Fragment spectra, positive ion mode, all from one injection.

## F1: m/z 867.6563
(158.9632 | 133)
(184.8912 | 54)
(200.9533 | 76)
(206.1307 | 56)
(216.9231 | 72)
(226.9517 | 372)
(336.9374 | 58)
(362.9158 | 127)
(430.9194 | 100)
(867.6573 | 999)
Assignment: Best ion formula, uncertain: C49H92N2O8P+. A better scan would help confirm this. RT = 9.9 min

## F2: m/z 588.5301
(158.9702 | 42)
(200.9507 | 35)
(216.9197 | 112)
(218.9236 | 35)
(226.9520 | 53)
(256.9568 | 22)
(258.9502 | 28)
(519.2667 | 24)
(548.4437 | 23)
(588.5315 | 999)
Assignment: Reads as inorganic or metal-containing ion. RT = 9.9 min

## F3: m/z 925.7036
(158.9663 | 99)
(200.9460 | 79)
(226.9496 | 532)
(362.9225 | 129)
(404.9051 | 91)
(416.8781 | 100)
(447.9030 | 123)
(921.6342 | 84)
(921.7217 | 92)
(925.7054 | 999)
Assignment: Best ion formula, uncertain: C52H98N2O9P+. A better scan would help confirm this. RT = 10.0 min

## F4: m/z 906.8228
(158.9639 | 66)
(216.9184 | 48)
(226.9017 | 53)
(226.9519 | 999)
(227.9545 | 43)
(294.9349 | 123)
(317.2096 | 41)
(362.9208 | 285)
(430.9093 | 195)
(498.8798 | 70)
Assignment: Likely salt cluster ion: C13H13O26Na14+. A better scan would help confirm this. RT = 10.1 min

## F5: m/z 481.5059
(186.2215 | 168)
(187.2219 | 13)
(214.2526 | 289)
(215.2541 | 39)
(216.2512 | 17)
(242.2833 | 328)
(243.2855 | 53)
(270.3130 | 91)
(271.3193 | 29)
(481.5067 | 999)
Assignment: C31H65N2O+; most likely C31H64N2O as [M+H]+. No structure assigned. RT = 10.1 min.
Ranked candidates for C31H64N2O [M+H]+: 0.21 1-dodecyl-3-octadecylurea, CCCCCCCCCCCCCCCCCCNC(=O)NCCCCCCCCCCCC; 0.17 CCCCCCCCCCCCCCCCNC(=O)NCCCCCCCCCCCCCC (in silico); 0.62 none of these
Fragment ions: 481.5067 precursor; 242.2833 C16H36N+; 214.2526 C14H32N+; 186.2215 C12H28N+

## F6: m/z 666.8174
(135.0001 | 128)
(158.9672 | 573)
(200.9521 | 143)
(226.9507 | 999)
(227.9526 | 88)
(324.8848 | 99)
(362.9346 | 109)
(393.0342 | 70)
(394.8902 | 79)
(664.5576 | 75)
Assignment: Reads as inorganic or metal-containing ion. RT = 10.3 min

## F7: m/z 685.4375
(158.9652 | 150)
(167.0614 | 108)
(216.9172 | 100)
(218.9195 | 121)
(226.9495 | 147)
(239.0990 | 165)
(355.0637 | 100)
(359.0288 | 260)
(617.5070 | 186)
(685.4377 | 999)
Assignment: Reads as siloxane background ion. A better scan would help confirm this. RT = 10.3 min

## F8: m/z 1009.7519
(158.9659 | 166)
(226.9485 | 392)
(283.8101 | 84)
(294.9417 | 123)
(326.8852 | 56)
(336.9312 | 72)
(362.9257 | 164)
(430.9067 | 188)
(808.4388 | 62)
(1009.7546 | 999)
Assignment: Best ion formula, uncertain: C56H106NaO13+. Another ion of the same compound would help confirm this. Much of the strong signal is not assigned to this ion. RT = 10.3 min

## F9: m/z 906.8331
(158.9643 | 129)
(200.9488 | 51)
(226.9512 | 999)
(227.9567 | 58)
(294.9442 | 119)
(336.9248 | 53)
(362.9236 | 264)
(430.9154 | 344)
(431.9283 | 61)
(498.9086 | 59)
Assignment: Likely salt cluster ion: C13H9O22F6Na12+. A better scan would help confirm this. RT = 10.3 min

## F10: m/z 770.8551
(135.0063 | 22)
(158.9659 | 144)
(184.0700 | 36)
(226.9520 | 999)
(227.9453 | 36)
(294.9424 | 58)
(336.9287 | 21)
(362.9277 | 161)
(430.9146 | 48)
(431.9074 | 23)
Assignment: Likely salt cluster ion: C11H7O18F6Na10+. RT = 10.5 min

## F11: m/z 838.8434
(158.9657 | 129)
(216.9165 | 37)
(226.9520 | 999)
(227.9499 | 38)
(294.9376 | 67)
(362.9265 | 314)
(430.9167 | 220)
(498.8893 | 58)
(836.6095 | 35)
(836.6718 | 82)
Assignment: Likely salt cluster ion: C12H8O20F6Na11+. RT = 10.5 min

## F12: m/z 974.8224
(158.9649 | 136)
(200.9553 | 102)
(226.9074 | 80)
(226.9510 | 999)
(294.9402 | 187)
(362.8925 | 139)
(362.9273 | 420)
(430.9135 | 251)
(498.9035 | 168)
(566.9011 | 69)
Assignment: Likely salt cluster ion: C14H14O28Na15+. RT = 10.6 min

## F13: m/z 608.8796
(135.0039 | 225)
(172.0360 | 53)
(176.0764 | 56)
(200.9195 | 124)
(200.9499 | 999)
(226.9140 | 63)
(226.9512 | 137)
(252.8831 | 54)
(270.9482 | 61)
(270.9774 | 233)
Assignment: Reads as inorganic or metal-containing ion. RT = 10.6 min

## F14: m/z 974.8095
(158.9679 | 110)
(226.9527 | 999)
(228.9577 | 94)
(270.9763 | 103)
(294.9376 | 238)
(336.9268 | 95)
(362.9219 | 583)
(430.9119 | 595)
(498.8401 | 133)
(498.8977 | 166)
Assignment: Best ion formula, uncertain: C63H108NO6+. A better scan would help confirm this. Much of the strong signal is not assigned to this ion. RT = 10.6 min

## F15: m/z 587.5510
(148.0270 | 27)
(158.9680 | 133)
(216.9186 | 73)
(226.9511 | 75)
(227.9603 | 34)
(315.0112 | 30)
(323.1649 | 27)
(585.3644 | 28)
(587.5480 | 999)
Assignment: Reads as inorganic or metal-containing ion. A better scan would help confirm this. RT = 10.6 min

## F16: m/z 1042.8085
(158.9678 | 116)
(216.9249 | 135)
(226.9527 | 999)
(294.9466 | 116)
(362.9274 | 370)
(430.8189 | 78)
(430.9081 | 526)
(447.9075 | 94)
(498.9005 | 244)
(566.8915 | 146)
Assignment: Likely salt cluster ion: C15H11O26F6Na14+. RT = 10.7 min

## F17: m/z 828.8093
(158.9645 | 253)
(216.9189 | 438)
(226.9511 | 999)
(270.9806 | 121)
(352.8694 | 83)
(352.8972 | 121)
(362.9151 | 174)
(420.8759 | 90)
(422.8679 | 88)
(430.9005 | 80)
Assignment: Likely salt cluster ion: C11H11O22ClNa13+. RT = 10.7 min

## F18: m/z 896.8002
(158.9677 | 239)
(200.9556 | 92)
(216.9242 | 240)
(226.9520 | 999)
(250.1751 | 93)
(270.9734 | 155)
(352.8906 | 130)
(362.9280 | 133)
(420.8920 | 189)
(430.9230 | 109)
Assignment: Likely salt cluster ion: C12H12O24ClNa14+. A better scan would help confirm this. RT = 10.7 min

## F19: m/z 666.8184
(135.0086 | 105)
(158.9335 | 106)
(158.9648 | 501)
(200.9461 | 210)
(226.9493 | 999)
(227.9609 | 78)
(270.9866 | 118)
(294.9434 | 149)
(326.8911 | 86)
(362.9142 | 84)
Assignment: Reads as inorganic or metal-containing ion. A better scan would help confirm this. RT = 10.8 min

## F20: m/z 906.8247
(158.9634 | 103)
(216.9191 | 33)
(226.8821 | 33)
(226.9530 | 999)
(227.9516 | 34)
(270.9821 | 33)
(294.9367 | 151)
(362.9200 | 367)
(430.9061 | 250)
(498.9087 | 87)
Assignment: Likely salt cluster ion: C13H13O26Na14+. A better scan would help confirm this. RT = 10.9 min

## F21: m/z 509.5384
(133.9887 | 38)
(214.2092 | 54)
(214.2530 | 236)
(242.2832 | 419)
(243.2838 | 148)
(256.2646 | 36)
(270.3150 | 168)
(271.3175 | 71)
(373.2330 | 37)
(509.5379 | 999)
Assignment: Formula candidates: C33H69N2O+ 0.33. RT = 11.0 min

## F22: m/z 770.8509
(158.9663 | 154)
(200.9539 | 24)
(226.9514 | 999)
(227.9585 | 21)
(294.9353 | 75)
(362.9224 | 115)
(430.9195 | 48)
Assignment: Likely salt cluster ion: C11H7O18F6Na10+. A better scan would help confirm this. RT = 11.0 min

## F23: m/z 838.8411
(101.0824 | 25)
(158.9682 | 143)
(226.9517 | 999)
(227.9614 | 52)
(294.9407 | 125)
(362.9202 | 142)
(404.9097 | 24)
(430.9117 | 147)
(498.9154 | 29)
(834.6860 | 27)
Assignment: Likely salt cluster ion: C12H8O20F6Na11+. RT = 11.1 min

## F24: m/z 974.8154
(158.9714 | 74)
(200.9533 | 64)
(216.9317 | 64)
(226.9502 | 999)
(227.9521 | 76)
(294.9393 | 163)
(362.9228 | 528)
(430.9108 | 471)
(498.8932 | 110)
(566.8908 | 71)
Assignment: Best ion formula, uncertain: C63H108NO6+. A better scan would help confirm this. Much of the strong signal is not assigned to this ion. RT = 11.1 min

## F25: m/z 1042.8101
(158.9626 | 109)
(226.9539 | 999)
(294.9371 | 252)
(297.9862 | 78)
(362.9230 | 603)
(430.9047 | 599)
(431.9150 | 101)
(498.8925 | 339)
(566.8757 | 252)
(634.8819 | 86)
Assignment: Best ion formula, uncertain: C64H109NNaO8+. Another ion of the same compound would help confirm this. Much of the strong signal is not assigned to this ion. RT = 11.3 min

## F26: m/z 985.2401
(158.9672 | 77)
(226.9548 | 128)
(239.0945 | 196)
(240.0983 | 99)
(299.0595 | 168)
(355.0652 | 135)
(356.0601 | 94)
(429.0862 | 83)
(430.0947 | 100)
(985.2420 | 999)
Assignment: Reads as siloxane background ion. A better scan would help confirm this. RT = 11.4 min

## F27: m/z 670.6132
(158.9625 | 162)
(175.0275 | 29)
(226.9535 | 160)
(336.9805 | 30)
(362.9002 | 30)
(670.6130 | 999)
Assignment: Reads as inorganic or metal-containing ion. RT = 11.5 min

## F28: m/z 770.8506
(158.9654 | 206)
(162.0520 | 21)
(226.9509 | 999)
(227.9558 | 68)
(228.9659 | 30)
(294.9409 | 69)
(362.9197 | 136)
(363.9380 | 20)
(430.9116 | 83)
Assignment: Likely salt cluster ion: C11H7O18F6Na10+. A better scan would help confirm this. RT = 11.5 min

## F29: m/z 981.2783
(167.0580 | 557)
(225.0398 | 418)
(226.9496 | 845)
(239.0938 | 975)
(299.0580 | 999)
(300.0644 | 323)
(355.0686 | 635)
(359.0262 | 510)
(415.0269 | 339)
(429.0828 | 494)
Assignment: Reads as siloxane background ion. A better scan would help confirm this. RT = 11.6 min

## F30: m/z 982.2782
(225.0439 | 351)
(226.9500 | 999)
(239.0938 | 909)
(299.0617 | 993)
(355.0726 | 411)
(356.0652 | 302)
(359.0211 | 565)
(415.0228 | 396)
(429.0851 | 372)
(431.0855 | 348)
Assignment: Best ion formula, uncertain: C43H52NO25+. RT = 11.6 min.
Fragment ions: 356.0652 C7H18NO15+; 355.0726 C8H19O15+; 299.0617 C9H15O11+; 225.0439 C13H7NO3+•

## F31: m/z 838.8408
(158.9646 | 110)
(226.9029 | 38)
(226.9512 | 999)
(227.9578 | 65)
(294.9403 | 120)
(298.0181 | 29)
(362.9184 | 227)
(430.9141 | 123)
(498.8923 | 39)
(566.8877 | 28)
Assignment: Likely salt cluster ion: C12H8O20F6Na11+. RT = 11.6 min

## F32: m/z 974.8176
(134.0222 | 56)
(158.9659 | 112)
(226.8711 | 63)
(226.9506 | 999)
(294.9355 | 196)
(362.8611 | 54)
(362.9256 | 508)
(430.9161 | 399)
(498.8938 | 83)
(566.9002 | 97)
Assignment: Likely salt cluster ion: C14H14O28Na15+. RT = 11.7 min

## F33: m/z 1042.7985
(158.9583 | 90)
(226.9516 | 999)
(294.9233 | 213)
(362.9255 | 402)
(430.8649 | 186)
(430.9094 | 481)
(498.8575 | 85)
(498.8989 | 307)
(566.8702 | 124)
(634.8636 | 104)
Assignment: Likely salt cluster ion: C15H13O28F3Na15+. RT = 11.9 min

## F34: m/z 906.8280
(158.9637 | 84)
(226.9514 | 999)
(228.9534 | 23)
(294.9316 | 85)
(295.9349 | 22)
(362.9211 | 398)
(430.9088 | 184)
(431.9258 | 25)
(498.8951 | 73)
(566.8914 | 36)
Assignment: Likely salt cluster ion: C13H13O26Na14+. RT = 12.0 min

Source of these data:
Source given for the study: animalia
Instrument: maXis
Preparation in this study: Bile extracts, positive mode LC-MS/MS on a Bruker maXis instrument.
Material: bile
Method: positive mode LC-MS/MS, maXis
Title: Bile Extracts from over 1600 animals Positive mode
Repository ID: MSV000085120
